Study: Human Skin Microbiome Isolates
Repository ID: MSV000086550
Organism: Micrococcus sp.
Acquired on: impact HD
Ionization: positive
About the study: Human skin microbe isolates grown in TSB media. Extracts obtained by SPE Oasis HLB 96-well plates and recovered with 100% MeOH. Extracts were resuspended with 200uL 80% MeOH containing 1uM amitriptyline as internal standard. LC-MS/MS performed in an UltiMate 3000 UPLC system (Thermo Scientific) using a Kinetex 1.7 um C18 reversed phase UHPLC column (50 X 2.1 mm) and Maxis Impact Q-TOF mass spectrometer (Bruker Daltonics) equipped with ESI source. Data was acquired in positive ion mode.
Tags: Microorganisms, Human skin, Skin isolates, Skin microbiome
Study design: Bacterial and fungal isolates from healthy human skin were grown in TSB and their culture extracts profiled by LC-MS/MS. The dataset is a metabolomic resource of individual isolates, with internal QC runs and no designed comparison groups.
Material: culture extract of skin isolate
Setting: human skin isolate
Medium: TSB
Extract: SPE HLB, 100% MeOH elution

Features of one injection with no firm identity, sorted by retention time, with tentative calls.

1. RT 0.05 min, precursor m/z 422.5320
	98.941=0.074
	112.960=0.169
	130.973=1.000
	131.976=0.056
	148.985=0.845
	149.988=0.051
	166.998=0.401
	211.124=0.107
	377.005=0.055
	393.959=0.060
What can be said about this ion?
Likely inorganic or metal-containing ion. (p = 0.80)

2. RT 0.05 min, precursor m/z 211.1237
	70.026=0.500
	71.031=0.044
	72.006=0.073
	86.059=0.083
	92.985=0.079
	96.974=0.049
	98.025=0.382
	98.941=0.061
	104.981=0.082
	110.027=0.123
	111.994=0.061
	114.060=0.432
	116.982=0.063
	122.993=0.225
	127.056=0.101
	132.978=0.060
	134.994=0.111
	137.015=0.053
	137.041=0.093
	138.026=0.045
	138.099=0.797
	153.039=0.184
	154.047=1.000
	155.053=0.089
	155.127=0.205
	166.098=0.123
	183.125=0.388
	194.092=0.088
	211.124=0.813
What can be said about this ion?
No formula scored well. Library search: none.

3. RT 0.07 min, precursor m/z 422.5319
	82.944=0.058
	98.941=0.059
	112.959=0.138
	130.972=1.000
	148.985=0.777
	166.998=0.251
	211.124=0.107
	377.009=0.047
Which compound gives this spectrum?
Likely inorganic or metal-containing ion. (p = 0.80)

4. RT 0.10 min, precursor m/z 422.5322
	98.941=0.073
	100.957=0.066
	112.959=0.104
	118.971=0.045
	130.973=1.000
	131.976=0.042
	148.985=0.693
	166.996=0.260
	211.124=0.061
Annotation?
Likely inorganic or metal-containing ion. (p = 0.80)

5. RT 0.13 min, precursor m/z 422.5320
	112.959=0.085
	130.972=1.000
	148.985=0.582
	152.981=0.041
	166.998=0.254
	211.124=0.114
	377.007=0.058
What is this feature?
Likely inorganic or metal-containing ion. (p = 0.80)

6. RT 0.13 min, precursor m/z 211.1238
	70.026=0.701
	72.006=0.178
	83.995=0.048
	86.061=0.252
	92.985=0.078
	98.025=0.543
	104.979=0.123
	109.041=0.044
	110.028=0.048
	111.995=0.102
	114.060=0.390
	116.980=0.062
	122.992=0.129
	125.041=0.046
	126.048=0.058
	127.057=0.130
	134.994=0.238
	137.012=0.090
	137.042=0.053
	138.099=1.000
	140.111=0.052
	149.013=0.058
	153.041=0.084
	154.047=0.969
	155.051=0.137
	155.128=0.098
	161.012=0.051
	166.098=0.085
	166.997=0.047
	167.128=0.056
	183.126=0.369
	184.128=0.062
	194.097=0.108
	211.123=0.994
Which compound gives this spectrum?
Losses from the precursor: NH3 to 194.097. No formula scored well. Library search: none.

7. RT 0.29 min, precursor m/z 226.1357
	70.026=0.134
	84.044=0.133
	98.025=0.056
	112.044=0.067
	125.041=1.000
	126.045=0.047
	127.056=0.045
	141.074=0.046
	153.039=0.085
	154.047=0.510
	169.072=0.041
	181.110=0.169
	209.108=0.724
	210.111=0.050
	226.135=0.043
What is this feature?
Ion C14H16N3+, likely [M+H]+ of C14H15N3; structure open. Some main peaks are unassigned, so the spectrum may be mixed.

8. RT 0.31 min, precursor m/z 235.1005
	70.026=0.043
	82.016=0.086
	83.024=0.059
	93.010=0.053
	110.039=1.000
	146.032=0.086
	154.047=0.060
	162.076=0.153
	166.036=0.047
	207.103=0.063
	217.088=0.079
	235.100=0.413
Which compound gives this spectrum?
No formula scored well. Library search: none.

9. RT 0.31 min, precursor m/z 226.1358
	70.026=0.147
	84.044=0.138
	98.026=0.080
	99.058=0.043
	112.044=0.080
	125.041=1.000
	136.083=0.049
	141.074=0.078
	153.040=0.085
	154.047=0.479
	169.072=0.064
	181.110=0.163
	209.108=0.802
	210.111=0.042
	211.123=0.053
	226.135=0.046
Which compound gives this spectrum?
Ion C14H16N3+, likely [M+H]+ of C14H15N3; structure open. Some main peaks are unassigned, so the spectrum may be mixed.

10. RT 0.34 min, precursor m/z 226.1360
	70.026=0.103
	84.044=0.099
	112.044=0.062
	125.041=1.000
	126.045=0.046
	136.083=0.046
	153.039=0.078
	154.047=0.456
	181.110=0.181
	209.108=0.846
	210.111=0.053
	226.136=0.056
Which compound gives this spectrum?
Ion C14H16N3+, likely [M+H]+ of C14H15N3; structure open. Some main peaks are unassigned, so the spectrum may be mixed.

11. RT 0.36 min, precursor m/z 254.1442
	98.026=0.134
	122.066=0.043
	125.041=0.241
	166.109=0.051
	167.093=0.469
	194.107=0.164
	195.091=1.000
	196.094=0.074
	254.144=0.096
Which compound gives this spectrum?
Small ions: 166.109 C7H12N5+. No formula scored well. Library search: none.

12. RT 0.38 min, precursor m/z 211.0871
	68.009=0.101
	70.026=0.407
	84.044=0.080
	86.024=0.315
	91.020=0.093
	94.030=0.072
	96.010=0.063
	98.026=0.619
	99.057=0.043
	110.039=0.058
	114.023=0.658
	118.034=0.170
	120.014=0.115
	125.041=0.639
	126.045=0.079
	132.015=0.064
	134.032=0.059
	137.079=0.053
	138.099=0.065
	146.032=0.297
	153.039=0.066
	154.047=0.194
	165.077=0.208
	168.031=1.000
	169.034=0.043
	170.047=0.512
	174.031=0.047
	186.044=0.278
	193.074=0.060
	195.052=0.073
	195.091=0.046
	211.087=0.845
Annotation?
No formula scored well. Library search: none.

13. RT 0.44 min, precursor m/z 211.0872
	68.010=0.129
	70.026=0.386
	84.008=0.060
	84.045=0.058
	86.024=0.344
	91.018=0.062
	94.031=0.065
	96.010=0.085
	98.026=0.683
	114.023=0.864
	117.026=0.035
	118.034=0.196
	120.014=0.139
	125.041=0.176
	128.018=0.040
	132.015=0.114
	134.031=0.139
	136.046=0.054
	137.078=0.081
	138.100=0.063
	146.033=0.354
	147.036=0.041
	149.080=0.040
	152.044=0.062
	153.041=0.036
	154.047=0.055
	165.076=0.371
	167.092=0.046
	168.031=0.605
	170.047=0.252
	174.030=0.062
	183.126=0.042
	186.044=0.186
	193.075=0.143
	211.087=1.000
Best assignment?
No formula scored well. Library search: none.

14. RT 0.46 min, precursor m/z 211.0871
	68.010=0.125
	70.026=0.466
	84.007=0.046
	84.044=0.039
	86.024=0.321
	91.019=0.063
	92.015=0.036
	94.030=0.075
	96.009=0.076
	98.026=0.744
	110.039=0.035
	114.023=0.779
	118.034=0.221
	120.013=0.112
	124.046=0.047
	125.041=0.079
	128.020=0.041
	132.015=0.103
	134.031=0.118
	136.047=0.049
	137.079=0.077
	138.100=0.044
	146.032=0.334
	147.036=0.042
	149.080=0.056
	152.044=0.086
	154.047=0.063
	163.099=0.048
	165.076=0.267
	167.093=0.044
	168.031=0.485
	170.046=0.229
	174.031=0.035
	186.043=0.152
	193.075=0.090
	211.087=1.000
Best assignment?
No formula scored well. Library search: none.

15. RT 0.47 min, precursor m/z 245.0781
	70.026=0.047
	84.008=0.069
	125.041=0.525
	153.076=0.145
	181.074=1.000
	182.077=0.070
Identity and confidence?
Small ions: 153.076 C5H13O5+, 84.008 C3H2NO2+. No formula scored well. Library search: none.

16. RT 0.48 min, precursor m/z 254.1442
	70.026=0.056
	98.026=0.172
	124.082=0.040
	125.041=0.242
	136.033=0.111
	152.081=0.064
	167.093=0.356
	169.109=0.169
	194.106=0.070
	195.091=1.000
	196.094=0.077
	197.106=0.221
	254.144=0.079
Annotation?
No formula scored well. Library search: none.
